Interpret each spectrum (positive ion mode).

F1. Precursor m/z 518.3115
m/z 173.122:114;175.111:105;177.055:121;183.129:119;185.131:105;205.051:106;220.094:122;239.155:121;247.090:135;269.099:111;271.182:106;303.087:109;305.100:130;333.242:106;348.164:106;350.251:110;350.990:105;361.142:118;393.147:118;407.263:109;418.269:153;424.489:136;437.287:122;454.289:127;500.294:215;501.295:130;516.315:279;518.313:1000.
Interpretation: Best ion formula, uncertain: C29H44NO7+. This ion alone may not settle the call. RT = 3.3 min

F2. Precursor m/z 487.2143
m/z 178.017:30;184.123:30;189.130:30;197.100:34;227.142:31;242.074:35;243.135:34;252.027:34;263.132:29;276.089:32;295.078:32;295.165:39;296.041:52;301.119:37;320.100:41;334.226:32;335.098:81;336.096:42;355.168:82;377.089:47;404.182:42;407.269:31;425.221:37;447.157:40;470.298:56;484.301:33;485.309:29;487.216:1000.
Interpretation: Best ion formula, uncertain: C21H36NaO11+. This scan alone may not settle the call. RT = 3.4 min

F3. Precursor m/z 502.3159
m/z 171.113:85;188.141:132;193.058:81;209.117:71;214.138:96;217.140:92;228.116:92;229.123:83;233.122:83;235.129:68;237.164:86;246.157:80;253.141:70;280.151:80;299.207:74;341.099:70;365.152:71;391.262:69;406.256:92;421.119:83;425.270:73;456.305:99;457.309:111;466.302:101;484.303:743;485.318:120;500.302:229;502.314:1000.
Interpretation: Best ion formula, uncertain: C29H44NO6+. RT = 3.4 min

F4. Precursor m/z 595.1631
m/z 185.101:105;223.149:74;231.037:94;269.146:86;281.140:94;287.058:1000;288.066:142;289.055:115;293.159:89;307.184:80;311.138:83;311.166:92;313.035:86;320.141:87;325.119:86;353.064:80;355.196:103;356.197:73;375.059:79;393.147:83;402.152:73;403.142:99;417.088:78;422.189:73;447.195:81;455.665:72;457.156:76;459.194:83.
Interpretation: Best ion formula, uncertain: C27H31O15+. RT = 3.4 min

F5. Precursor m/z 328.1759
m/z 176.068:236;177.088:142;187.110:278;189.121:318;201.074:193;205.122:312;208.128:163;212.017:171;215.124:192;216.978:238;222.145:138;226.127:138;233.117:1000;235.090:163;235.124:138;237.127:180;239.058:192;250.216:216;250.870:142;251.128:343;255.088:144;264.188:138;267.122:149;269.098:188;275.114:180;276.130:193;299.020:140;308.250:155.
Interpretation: Best ion formula, uncertain: C16H26NO6+. RT = 3.5 min

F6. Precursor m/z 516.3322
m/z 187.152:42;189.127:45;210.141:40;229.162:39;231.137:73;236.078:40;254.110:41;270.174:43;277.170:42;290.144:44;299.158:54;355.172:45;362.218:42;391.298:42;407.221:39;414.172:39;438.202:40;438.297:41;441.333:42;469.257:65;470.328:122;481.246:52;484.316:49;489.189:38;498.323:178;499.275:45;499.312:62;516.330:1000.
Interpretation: Best ion formula, uncertain: C30H46NO6+. RT = 3.6 min

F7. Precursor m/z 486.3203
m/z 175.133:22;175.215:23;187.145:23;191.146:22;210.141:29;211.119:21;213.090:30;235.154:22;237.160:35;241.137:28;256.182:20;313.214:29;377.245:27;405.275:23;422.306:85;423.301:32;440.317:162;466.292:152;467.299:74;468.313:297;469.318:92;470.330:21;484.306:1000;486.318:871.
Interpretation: Best ion formula, uncertain: C29H44NO5+. RT = 3.9 min

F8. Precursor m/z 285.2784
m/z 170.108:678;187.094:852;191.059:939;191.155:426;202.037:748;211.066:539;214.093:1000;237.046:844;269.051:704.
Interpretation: Best ion formula, uncertain: C18H37O2+. Much of the strong signal is not assigned to this ion. RT = 4.1 min

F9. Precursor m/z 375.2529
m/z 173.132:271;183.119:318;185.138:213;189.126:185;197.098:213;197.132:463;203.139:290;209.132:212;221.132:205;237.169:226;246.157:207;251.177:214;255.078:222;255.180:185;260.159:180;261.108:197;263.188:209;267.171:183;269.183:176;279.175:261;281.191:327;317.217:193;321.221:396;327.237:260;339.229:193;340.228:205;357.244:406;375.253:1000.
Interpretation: Ion formula C23H35O4+; adduct and structure open. Much of the strong signal is not assigned to this ion. RT = 4.2 min

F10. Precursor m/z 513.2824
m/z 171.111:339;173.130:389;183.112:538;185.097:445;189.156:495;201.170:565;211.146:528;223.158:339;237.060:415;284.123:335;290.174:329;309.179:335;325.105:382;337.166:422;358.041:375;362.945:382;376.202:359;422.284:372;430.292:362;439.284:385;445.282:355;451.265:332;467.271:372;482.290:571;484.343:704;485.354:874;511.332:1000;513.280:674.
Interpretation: Best ion formula, uncertain: C28H42NaO7+. Much of the strong signal is not assigned to this ion. RT = 4.3 min

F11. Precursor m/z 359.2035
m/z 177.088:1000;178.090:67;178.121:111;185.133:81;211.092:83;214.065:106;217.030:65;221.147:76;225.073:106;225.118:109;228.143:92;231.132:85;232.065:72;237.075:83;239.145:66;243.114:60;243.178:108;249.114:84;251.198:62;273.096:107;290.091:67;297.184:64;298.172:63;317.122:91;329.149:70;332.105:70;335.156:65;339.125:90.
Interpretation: Best ion formula, uncertain: C14H27N6O5+. This ion alone may not settle the call. RT = 4.4 min.
Peak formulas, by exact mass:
177.088: C7H9N6+
225.118: C6H17N4O5+
251.198: C12H23N6+

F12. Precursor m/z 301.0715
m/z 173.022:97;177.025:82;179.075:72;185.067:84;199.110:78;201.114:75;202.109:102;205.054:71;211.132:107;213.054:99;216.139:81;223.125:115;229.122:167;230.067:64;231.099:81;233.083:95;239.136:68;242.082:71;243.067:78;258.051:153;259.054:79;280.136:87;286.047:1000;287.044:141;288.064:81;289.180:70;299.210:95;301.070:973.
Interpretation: Best ion formula, uncertain: C16H13O6+. RT = 4.5 min.
Peak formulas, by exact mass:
213.054: C13H9O3+ (C3H4O3 lost)
258.051: C14H10O5+•
286.047: C15H10O6+•
301.070: precursor

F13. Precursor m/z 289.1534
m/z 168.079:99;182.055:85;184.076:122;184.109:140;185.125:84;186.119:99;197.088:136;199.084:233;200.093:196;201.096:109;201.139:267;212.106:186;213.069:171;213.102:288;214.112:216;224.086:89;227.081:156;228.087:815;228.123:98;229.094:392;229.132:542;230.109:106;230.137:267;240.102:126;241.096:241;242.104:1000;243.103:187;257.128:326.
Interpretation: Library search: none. No confident formula. Precursor loses CH4O to 257.128, C2H4O2 to 229.132. RT = 4.5 min

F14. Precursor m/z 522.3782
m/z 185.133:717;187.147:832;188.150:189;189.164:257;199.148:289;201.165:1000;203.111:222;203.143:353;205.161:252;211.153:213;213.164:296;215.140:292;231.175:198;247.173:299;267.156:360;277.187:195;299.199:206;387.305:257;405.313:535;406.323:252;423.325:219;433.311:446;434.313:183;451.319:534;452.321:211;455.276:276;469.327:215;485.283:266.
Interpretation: Best ion formula, uncertain: C30H52NO6+. Class: Prenol lipids. RT = 4.9 min.
Peak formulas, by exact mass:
185.133: C14H17+
187.147: C14H19+
189.164: C14H21+
199.148: C15H19+
203.143: C14H19O+
213.164: C16H21+
231.175: C16H23O+
387.305: C29H39+
405.313: C29H41O+
406.323: C29H42O+•
423.325: C29H43O2+ (CH9NO4 lost)
433.311: C30H41O2+ (H11NO4 lost)
451.319: C30H43O3+ (H9NO3 lost)
Structure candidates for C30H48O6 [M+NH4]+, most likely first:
0.05 6beta-hydroxyhovenic acid, C=C(C)C1CCC2(C(=O)O)CCC3(C)C(CCC4C5(C)CC(O)C(O)C(C)(CO)C5C(O)CC43C)C12
0.04 Roxburic acid, CC1CCC2(C(=O)O)CCC3(C)C(=CCC4C5(C)CC(O)C(O)C(C)(C)C5CC(O)C43C)C2C1(C)O
0.03 CC1(C)C(O)C(O)CC2(C)C1CCC1(C)C2CC=C2C3C(C(=O)O)(CCC(CO)C3(C)O)CCC21C
0.88 something else

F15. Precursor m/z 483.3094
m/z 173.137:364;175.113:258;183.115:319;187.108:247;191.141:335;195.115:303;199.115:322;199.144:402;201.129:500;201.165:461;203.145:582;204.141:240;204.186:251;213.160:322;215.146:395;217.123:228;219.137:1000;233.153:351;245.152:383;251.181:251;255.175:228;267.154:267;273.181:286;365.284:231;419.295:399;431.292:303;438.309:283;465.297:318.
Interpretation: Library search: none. No confident formula. Precursor loses H2O to 465.297, CH2O2 + H2O to 419.295. RT = 4.9 min

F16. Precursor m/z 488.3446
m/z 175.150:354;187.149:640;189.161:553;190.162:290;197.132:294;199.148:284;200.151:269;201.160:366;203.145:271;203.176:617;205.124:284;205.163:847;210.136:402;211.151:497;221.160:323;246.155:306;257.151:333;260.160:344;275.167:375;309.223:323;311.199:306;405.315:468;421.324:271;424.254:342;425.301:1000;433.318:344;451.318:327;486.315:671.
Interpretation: Best ion formula, uncertain: C30H47O5+. What was isolated is the M+1 isotope of that ion. RT = 4.9 min

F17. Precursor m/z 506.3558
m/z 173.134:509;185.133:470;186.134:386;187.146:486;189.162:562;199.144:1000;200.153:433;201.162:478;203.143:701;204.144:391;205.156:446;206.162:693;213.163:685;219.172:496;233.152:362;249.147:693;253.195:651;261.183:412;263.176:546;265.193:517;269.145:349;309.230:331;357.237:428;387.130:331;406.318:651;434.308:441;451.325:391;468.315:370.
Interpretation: Best ion formula, uncertain: C30H49O6+. What was isolated is the M+1 isotope of that ion. RT = 4.9 min

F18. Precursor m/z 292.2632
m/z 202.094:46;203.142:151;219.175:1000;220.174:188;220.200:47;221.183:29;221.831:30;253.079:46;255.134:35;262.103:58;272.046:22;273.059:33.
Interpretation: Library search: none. Tentative formulas, best first: C19H34NO+ (score 0.29, explains 27%). RT = 4.9 min

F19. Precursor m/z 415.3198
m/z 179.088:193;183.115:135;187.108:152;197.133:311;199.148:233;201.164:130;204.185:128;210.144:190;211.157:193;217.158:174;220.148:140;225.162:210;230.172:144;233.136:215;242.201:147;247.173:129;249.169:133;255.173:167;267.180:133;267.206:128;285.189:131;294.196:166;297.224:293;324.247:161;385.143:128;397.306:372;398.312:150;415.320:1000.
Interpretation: Ion formula C27H43O3+; adduct and structure open. RT = 5.3 min

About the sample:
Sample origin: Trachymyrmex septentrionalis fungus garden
Acquired on: maXis
Method: C18 reversed phase, ESI, maXis Q-TOF
Material: fungus garden
Extract: dichloromethane/methanol
Dataset: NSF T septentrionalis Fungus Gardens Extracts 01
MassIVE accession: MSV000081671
